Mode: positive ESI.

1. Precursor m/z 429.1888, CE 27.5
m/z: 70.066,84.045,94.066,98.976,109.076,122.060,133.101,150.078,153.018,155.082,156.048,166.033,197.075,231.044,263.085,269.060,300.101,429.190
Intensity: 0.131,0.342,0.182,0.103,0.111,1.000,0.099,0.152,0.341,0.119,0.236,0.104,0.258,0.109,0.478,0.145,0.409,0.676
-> Small ions: 155.082 C7H11N2O2+, 150.078 C6H8N5+, 133.101 C10H13+, 122.060 C7H8NO+, 109.076 C6H9N2+, 94.066 C6H8N+.

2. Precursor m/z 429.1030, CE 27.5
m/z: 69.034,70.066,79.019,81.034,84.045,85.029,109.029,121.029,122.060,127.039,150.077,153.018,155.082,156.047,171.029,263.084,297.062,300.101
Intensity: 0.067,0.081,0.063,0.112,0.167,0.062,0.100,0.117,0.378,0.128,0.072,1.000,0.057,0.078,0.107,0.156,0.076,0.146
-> Ion formula probably C18H21O12+. Confidence 0.89.
Peak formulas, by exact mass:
69.034 C4H5O+
79.019 C5H3O+
81.034 C5H5O+
85.029 C4H5O2+
109.029 C6H5O2+
121.029 C7H5O2+
127.039 C6H7O3+
153.018 C7H5O4+
171.029 C7H7O5+
297.062 C13H13O8+

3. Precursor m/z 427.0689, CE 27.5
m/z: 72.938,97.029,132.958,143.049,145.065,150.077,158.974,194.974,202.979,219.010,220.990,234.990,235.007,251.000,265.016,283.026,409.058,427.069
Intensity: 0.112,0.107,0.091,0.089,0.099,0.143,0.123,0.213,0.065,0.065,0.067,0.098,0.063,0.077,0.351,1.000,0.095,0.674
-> Neutral losses: C6H10O5 to 265.016. Small ions: 150.077 C6H8N5+, 97.029 C5H5O2+.

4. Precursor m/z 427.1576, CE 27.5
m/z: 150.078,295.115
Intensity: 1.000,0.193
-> Tentatively CC(O)C(NC(=O)N(C)c1ncnc2c1ncn2C1OC(CO)C(O)C1O)C(=O)O (C16H22N6O8, [M+H]+). Confidence 0.51.
Possible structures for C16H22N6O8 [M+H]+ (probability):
CC(O)C(NC(=O)N(C)c1ncnc2c1ncn2C1OC(CO)C(O)C1O)C(=O)O, p=51%
not listed, p=49%
Peak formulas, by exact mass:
150.078 C6H8N5+
295.115 C11H15N6O4+

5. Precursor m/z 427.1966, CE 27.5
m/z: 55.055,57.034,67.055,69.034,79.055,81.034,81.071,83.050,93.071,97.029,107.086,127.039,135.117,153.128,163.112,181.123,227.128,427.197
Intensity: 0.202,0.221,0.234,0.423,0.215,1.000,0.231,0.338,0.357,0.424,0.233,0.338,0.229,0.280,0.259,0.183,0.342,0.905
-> Ion formula probably C21H31O9+. Confidence 0.81.
Peak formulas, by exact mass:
55.055 C4H7+
57.034 C3H5O+
67.055 C5H7+
69.034 C4H5O+
79.055 C6H7+
81.034 C5H5O+
81.071 C6H9+
83.050 C5H7O+
93.071 C7H9+
97.029 C5H5O2+
107.086 C8H11+
127.039 C6H7O3+
135.117 C10H15+
153.128 C10H17O+
163.112 C11H15O+
181.123 C11H17O2+
227.128 C12H19O4+
427.197 C21H31O9+ precursor

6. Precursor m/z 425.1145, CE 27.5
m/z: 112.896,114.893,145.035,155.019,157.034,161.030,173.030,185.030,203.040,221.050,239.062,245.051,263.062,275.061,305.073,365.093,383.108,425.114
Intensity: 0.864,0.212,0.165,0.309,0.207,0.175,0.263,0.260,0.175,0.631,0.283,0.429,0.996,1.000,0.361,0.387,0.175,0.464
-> Neutral losses: C2H4O2 to 365.093, C6H10O5 to 263.062, C6H12O6 to 245.051.

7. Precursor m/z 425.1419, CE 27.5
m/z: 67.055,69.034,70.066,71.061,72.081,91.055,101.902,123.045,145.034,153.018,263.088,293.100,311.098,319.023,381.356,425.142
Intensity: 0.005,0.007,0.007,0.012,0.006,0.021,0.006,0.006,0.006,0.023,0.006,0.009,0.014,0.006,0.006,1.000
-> Neutral losses: C5H8O4 to 293.100. Small ions: 91.055 C7H7+, 72.081 C4H10N+, 70.066 C4H8N+. Often a marker: 91.055 (benzyl or tropylium), 70.066 (proline immonium); isomers are possible.

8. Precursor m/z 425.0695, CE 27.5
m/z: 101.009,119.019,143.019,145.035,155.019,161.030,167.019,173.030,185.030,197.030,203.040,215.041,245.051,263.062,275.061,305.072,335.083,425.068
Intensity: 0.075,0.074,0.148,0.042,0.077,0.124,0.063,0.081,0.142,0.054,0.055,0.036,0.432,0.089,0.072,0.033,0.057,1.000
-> Ranked ion formulas (unconfirmed): C19H19N2NaO4PS+ (score 0.13, explains 92%).

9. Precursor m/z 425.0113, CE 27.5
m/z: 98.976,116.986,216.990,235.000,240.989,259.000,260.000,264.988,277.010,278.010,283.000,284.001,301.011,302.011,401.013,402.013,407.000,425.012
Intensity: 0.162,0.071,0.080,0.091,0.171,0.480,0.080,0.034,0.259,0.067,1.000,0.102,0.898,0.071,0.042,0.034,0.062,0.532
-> Reads as metal adduct ion. Confidence 0.53.

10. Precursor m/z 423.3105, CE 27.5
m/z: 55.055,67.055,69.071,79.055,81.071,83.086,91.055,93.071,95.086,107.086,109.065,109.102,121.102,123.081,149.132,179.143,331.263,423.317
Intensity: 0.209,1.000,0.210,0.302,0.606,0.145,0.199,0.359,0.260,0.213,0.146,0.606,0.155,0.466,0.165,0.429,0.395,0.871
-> Small ions: 149.132 C11H17+, 123.081 C8H11O+, 121.102 C9H13+, 109.102 C8H13+, 109.065 C7H9O+, 107.086 C8H11+, 95.086 C7H11+, 93.071 C7H9+, 91.055 C7H7+. Often a marker: 91.055 (benzyl or tropylium); isomers are possible.

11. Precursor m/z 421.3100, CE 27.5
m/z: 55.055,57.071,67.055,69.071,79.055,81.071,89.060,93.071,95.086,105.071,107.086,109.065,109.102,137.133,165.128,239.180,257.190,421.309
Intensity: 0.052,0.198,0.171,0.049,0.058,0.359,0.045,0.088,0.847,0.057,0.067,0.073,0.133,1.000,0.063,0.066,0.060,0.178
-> Ion formula probably C29H41O2+. Confidence 0.83.
Possible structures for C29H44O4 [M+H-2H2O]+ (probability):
CC(C)=CCCC1=C2C(CC3(C)C2CC(O)C2C4(C)CCC(O)C(C)C4CCC23C)OC1=O, p=10%
not listed, p=90%
Peak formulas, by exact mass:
55.055 C4H7+
57.071 C4H9+
67.055 C5H7+
69.071 C5H9+
79.055 C6H7+
81.071 C6H9+
93.071 C7H9+
95.086 C7H11+
105.071 C8H9+
107.086 C8H11+
109.065 C7H9O+
109.102 C8H13+
137.133 C10H17+
165.128 C11H17O+
239.180 C18H23+
257.190 C18H25O+
421.309 C29H41O2+ precursor

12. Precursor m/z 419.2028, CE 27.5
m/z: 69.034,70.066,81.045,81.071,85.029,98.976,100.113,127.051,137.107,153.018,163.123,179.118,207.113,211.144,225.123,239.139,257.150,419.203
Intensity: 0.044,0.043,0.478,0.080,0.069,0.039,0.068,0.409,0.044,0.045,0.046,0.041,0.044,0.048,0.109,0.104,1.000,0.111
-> Ion C18H31N2O9+, likely [M+H]+ of C18H30N2O9; structure open. Confidence 0.83.
Peak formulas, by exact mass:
69.034 C4H5O+
70.066 C4H8N+
81.045 C4H5N2+
81.071 C6H9+
85.029 C4H5O2+
100.113 C6H14N+
127.051 C5H7N2O2+
137.107 C8H13N2+
153.018 C7H5O4+
163.123 C10H15N2+
179.118 C10H15N2O+
207.113 C11H15N2O2+
211.144 C11H19N2O2+
225.123 C11H17N2O3+
239.139 C12H19N2O3+
257.150 C12H21N2O4+
419.203 C18H31N2O9+ precursor

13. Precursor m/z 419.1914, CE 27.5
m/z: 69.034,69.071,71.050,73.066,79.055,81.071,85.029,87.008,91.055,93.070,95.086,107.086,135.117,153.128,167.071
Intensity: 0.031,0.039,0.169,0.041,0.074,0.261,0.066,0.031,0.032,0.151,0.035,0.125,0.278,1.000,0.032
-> Ion C19H31O10+, likely [M+H]+ of C19H30O10; structure open. Confidence 0.80.
Peak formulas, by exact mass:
71.050 C4H7O+
73.066 C4H9O+
79.055 C6H7+
81.071 C6H9+
85.029 C4H5O2+
93.070 C7H9+
107.086 C8H11+
135.117 C10H15+
153.128 C10H17O+

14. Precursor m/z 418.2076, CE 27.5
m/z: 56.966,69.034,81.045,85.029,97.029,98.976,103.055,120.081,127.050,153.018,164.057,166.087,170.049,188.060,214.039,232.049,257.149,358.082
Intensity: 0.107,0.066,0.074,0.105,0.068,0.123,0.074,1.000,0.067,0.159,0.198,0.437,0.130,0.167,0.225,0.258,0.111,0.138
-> Small ions: 166.087 C9H12NO2+, 164.057 C6H6N5O+, 127.050 C5H7N2O2+, 120.081 C8H10N+, 103.055 C8H7+, 97.029 C5H5O2+, 81.045 C4H5N2+. Often a marker: 120.081 (phenylalanine immonium); isomers are possible.

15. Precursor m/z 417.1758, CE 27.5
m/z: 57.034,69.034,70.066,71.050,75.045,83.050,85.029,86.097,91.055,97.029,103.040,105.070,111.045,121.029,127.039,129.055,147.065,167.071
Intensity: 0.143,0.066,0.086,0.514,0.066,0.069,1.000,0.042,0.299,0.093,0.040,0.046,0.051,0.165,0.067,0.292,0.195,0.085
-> [M+H]+ of C19H28O10; a weak lead is CC1OC(OC2C(OCc3ccccc3)OC(CO)C(O)C2O)C(O)C(O)C1O or something close to it. Class: Organooxygen compounds. Confidence 0.50.
Peak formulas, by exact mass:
57.034 C3H5O+
69.034 C4H5O+
71.050 C4H7O+
75.045 C3H7O2+
83.050 C5H7O+
85.029 C4H5O2+
91.055 C7H7+
97.029 C5H5O2+
103.040 C4H7O3+
105.070 C8H9+
111.045 C6H7O2+
121.029 C7H5O2+
127.039 C6H7O3+
129.055 C6H9O3+
147.065 C6H11O4+
167.071 C9H11O3+

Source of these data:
Study organism: Toxicodendron succedaneum
MS platform: Q Exactive
Title: Reference metabolome of Toxicodendron succedaneum, several tissues, redundant spectra removed
